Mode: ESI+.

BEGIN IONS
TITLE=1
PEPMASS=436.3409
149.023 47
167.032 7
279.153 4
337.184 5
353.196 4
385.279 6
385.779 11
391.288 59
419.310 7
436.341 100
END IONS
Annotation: The ion is C26H46NO4+. A better scan would help confirm this. tR 388 s.

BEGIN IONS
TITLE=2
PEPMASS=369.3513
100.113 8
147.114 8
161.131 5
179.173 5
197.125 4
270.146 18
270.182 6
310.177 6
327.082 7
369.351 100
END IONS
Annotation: The ion is C27H45+. A better scan would help confirm this. tR 362 s.

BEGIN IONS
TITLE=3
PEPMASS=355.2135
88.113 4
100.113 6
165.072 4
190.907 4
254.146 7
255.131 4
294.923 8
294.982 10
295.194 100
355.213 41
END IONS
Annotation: Formula candidates: C18H32N2O3P+ (52% of fragment height). Precursor loses C2H4O2 to 295.194. Fragments with one fitting formula: 100.113 C6H14N+. tR 136 s.

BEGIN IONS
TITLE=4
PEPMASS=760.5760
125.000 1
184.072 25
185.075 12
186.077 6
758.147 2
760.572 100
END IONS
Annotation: Probably PC 34:2, C42H80NO8P, as [M+H]+. The selected precursor is its M+2 isotope peak. (p = 0.87). tR 375 s.

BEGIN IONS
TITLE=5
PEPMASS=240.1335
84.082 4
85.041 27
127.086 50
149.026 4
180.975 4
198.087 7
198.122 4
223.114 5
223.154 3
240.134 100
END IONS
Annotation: Best ion formula, uncertain: C11H18N3O3+. (p = 0.59). tR 319 s.
Annotated peaks: m/z 240.134 precursor; m/z 198.122 C9H16N3O2+ loss of C2H2O; m/z 198.087 C8H12N3O3+ loss of C3H6; m/z 127.086 C6H11N2O+; m/z 84.082 C5H10N+

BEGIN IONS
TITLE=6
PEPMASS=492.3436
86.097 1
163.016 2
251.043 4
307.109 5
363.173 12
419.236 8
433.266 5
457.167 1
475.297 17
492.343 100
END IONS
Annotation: Fragments with one fitting formula: 86.097 C5H12N+. tR 155 s.

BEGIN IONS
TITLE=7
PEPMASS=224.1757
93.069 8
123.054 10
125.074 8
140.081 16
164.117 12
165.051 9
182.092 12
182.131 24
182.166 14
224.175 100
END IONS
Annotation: Precursor loses C2H2O to 182.166. Fragments with one fitting formula: 93.069 C7H9+. tR 303 s.

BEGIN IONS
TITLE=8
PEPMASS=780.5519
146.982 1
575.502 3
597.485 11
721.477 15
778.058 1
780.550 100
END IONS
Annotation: Probably PC 36:5, C44H79NO8P, as [M]+. A better scan would help confirm this. (p = 0.76). tR 380 s.
Annotated peaks: m/z 780.550 precursor; m/z 721.477 C41H70O8P+ loss of C3H9N; m/z 575.502 C37H67O4+

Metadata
Source: Homo sapiens
Study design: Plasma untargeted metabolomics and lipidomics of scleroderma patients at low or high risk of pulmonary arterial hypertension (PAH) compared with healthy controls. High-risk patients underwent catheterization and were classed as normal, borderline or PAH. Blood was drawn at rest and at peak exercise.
Sample: treatment: rest; method: reversed-phase LC-MS, positive mode, QTOF; material: plasma; clinical group: scleroderma, low risk of PAH
Dataset: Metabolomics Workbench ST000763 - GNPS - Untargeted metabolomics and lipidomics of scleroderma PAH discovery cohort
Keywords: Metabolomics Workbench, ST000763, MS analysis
